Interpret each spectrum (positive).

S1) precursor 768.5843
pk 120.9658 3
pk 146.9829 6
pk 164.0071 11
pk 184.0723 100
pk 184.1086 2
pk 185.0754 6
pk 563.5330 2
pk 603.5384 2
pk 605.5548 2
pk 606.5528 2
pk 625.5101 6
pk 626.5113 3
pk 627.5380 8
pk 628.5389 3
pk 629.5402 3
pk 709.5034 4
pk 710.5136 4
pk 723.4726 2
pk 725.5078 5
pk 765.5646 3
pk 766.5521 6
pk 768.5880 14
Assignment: Tentative composition C42H84NNaO7P+. A better scan would help confirm this. RT 13.0 min.
Annotated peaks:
146.9829: C4H4O4P+
164.0071: C2H8NNaO4P+
768.5880: precursor

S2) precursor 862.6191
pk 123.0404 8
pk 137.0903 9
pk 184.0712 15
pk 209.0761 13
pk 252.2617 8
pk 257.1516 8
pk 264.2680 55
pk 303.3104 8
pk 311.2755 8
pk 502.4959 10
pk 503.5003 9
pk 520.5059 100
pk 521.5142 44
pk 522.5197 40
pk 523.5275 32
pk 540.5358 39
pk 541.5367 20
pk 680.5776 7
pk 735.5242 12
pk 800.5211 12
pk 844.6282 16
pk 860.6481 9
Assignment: The ion is C46H88NO13+. A better scan would help confirm this. RT 12.6 min.

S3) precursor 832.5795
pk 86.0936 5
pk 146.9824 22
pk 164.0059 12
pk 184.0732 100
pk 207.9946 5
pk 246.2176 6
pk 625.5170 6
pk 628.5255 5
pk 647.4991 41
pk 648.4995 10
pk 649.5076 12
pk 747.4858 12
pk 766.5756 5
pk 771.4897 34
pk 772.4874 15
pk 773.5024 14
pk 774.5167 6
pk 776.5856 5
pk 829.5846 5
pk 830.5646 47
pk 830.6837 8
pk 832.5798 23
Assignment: Tentative composition C48H83NO8P+. A better scan would help confirm this. RT 12.9 min.

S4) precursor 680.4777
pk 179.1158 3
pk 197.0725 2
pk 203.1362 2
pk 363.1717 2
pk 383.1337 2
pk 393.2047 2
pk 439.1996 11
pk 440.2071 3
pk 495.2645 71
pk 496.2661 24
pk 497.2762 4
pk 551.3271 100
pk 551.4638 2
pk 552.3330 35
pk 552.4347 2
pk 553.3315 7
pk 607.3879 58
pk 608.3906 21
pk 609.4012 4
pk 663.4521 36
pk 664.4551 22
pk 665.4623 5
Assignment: [M+NH4]+ of C42H63O4P; best candidate, uncertain: Tris(2,4-di-tert-butylphenyl)phosphate, CC(C)(C)c1ccc(OP(=O)(Oc2ccc(C(C)(C)C)cc2C(C)(C)C)Oc2ccc(C(C)(C)C)cc2C(C)(C)C)c(C(C)(C)C)c1. RT 13.0 min.
Ranked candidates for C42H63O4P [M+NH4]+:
Tris(2,4-di-tert-butylphenyl)phosphate, CC(C)(C)c1ccc(OP(=O)(Oc2ccc(C(C)(C)C)cc2C(C)(C)C)Oc2ccc(C(C)(C)C)cc2C(C)(C)C)c(C(C)(C)C)c1, p=0.63
not listed, p=0.37
Annotated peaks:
495.2645: C30H40O4P+ (C12H27N lost)
551.3271: C34H48O4P+ (C8H19N lost)
607.3879: C38H56O4P+ (C4H11N lost)
663.4521: C42H64O4P+ (NH3 lost)

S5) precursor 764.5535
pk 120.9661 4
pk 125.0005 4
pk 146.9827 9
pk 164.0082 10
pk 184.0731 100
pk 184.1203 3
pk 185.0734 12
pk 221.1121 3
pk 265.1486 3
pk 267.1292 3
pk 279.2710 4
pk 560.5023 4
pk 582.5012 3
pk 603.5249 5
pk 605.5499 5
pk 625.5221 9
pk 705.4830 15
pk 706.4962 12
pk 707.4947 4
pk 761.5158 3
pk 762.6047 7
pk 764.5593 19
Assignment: Tentative composition C42H80NNaO7P+. RT 12.6 min.
Annotated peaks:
164.0082: C2H8NNaO4P+
560.5023: C36H66NO3+
605.5499: C39H73O4+ (C3H7NNaO3P lost)
705.4830: C39H71NaO7P+ (C3H9N lost)
764.5593: precursor

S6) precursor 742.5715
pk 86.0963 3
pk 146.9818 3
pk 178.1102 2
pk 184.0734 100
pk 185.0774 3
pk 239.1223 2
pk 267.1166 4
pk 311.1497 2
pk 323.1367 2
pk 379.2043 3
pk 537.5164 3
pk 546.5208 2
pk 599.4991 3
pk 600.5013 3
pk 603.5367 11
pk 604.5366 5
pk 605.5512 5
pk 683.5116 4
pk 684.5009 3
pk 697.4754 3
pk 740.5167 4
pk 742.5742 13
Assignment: Likely formula C42H80NO7P ([M+H]+, ion C42H81NO7P+). RT 12.9 min.

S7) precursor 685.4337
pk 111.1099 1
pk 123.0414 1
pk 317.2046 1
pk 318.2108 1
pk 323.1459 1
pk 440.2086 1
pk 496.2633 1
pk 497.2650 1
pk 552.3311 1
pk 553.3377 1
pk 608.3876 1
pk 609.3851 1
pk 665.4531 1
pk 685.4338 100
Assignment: Tentative composition C42H63NaO4P+. This ion alone may not settle the call. RT 13.0 min.

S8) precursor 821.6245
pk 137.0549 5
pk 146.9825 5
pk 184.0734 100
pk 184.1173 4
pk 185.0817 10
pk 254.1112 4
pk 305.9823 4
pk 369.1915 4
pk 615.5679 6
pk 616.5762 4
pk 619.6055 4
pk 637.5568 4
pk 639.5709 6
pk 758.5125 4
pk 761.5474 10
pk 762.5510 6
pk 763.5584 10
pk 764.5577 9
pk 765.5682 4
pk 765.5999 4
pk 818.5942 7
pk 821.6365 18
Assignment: Likely the lipid PC O-40:6 (C48H86NO7P, [M+H]+). The selected precursor is its M+1 isotope peak. RT 12.4 min.

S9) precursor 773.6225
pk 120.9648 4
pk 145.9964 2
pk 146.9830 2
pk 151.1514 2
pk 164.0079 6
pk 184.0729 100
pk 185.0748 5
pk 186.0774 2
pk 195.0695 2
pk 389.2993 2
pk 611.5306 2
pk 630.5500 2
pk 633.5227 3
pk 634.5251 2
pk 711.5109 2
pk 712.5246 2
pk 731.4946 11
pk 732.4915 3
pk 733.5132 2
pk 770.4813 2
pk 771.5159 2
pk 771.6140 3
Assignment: Tentatively the lipid PC O-36:2 (C44H86NO7P, [M+H]+). The selected precursor is its M+1 isotope peak. RT 12.9 min.

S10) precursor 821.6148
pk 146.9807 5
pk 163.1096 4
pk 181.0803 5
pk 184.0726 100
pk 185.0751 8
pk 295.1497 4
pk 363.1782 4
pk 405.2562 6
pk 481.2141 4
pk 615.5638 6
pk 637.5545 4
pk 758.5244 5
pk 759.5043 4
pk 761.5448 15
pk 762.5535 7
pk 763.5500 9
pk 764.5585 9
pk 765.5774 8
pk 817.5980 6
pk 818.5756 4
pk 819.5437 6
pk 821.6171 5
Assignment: Tentatively the lipid SM 42:6;O3 (C47H85N2O7P, [M+H]+). RT 12.6 min.
Annotated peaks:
405.2562: C31H33+
637.5545: C43H73O3+ (C4H13N2O4P lost)
761.5448: C45H78O7P+ (C2H8N2 lost)
764.5585: C44H79NO7P+ (C3H7N lost)
765.5774: C45H82O7P+ (C2H4N2 lost)
821.6171: precursor

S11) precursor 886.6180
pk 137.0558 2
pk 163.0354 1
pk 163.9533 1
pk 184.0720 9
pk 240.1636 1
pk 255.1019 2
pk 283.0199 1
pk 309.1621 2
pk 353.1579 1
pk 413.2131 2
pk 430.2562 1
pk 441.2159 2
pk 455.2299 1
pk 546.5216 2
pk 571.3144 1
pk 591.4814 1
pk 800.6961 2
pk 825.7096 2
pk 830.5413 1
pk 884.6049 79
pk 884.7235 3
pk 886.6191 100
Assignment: Tentative composition C46H89NNaO13+. This ion alone may not settle the call. RT 12.3 min.

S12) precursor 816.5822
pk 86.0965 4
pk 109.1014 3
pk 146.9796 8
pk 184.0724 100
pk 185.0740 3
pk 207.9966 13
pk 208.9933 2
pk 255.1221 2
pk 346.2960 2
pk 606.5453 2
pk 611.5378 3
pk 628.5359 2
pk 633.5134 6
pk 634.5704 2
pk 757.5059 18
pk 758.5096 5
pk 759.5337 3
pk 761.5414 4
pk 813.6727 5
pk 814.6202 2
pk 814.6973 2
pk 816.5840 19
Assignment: Tentative composition C46H84NNaO7P+. This ion alone may not settle the call. RT 12.6 min.

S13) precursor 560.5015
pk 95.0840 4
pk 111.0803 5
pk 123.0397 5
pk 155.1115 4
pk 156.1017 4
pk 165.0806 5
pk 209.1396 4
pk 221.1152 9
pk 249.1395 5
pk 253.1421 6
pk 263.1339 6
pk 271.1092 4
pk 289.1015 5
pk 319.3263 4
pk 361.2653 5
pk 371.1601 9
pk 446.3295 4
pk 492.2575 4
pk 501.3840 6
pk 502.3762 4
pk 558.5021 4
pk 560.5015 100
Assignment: The ion is C34H67NNaO3+. This ion alone may not settle the call. RT 12.6 min.

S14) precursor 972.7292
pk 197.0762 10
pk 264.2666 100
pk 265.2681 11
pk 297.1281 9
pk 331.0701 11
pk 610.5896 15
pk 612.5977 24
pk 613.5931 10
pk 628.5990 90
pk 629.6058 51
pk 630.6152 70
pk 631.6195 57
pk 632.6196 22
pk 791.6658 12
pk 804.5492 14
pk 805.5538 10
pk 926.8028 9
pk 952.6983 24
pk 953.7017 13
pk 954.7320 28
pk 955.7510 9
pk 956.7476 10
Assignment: The ion is C54H102NO13+. A better scan would help confirm this. RT 12.9 min.

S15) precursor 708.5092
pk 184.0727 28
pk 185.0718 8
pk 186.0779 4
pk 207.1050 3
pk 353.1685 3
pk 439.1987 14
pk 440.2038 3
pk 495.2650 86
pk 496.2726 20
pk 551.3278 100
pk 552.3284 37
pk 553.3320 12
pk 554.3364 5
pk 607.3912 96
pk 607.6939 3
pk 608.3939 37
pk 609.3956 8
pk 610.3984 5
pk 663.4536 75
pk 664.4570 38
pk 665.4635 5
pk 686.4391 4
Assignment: Tentative formulas, best first: C44H71NO4P+ (score 0.18, explains 57%). RT 13.1 min.

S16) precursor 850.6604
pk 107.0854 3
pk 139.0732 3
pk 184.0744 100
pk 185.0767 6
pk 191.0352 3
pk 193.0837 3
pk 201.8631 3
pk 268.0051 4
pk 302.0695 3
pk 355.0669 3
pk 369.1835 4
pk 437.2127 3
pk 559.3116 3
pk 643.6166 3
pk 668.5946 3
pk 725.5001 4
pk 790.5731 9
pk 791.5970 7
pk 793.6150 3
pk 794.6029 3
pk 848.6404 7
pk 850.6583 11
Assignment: Tentative composition C48H94NNaO7P+. This ion alone may not settle the call. RT 12.4 min.

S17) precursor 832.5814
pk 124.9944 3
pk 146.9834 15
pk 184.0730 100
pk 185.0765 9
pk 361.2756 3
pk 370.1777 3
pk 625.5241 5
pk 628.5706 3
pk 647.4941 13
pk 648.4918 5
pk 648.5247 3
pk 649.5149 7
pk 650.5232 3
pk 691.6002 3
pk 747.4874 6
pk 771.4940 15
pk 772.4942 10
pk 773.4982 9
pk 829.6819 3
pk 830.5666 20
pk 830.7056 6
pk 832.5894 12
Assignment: Likely the lipid PC 40:7 (C48H82NO8P, [M+H]+). A better scan would help confirm this. RT 12.4 min.
Annotated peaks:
146.9834: C4H4O4P+
649.5149: C36H74O7P+ (C12H9NO lost)
832.5894: precursor

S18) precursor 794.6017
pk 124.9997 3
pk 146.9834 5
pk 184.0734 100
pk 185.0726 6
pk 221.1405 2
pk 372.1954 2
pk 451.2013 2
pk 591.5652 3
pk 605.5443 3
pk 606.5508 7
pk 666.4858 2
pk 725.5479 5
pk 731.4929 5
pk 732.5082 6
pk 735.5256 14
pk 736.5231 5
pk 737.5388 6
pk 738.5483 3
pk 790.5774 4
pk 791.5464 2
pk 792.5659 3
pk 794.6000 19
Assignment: Likely the lipid PC O-38:5 (C46H84NO7P, [M+H]+). A better scan would help confirm this. RT 13.0 min.
Annotated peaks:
146.9834: C4H4O4P+
725.5479: C42H78O7P+ (C4H7N lost)
794.6000: precursor

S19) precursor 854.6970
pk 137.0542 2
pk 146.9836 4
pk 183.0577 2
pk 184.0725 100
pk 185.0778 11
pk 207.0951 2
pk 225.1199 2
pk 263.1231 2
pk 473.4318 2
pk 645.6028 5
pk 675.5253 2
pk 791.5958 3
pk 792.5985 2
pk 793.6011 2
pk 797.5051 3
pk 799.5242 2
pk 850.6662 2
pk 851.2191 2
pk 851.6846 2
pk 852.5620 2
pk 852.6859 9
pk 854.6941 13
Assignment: Likely formula C50H96NO7P ([M+H]+, ion C50H97NO7P+). A better scan would help confirm this. RT 12.5 min.
Annotated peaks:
146.9836: C4H4O4P+
854.6941: precursor

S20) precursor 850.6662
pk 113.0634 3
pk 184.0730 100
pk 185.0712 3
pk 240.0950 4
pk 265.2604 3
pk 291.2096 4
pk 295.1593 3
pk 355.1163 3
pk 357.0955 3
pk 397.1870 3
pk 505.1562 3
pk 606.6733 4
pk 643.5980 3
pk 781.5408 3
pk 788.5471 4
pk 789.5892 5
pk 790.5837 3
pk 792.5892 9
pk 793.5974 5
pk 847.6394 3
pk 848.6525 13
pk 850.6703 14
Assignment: Likely the lipid PC O-42:5 (C50H92NO7P, [M+H]+). RT 12.9 min.
Annotated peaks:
792.5892: C46H83NO7P+ (C4H10 lost)
850.6703: precursor

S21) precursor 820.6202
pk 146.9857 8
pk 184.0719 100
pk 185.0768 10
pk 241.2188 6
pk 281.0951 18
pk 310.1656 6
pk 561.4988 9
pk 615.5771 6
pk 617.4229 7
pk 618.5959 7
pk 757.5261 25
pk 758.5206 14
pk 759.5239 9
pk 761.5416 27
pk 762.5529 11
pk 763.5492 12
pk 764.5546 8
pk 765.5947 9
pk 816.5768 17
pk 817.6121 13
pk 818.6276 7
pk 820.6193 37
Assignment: Tentatively the lipid PC O-40:6 (C48H86NO7P, [M+H]+). A better scan would help confirm this. RT 12.8 min.
Annotated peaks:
281.0951: C21H13O+
561.4988: C33H70O4P+
618.5959: C44H76N+
762.5529: C45H79O7P+•
763.5492: C44H78NO7P+•
820.6193: precursor

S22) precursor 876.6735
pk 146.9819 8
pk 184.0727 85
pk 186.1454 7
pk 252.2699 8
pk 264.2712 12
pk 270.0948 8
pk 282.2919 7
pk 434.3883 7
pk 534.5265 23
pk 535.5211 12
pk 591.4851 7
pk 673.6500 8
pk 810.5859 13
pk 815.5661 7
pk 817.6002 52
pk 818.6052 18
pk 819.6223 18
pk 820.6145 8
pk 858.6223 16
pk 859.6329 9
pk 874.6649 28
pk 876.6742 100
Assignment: Tentatively the lipid PC O-44:7 (C52H92NO7P, [M+H]+). The selected precursor is its M+2 isotope peak. RT 12.6 min.

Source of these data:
Organism or sample type: Homo sapiens
MS platform: maXis
Study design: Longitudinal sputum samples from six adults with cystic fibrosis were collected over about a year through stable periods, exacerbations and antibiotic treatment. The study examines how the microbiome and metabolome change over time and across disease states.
Material: sputum
Method: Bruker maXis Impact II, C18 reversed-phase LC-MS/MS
Extract: ethyl acetate and methanol
Clinical group: cystic fibrosis
Project: Longitudinal CF Sputum Samples
Tags: Cystic Fibrosis
